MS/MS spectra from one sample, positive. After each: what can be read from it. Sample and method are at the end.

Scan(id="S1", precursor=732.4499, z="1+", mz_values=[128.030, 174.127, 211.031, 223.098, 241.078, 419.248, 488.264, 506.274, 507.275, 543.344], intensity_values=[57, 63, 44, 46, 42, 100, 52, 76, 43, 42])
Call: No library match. Ranked ion formulas (unconfirmed): C37H66NO13+ (score 0.21, explains 94%). RT 2.6 min.

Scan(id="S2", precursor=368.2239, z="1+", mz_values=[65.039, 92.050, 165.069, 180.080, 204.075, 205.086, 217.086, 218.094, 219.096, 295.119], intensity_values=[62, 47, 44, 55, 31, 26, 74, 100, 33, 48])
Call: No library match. Formula: undetermined. Low-mass fragments fit 92.050 C6H6N+, 65.039 C5H5+. RT 2.8 min.

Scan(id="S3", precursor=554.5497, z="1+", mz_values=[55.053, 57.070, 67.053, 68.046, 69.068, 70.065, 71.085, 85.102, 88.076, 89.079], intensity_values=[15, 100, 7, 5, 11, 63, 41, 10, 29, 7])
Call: Tentative composition C35H72NO3+. RT 2.9 min.
Annotated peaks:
  m/z 55.053 C4H7+
  m/z 57.070 C4H9+
  m/z 67.053 C5H7+
  m/z 71.085 C5H11+
  m/z 85.102 C6H13+

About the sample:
Sample origin: Antarctic bacteria
Mass spectrometer: Agilent QTOF
Sample metadata: medium: YES; treatment: lipopolysaccharide (LPS)
Dataset: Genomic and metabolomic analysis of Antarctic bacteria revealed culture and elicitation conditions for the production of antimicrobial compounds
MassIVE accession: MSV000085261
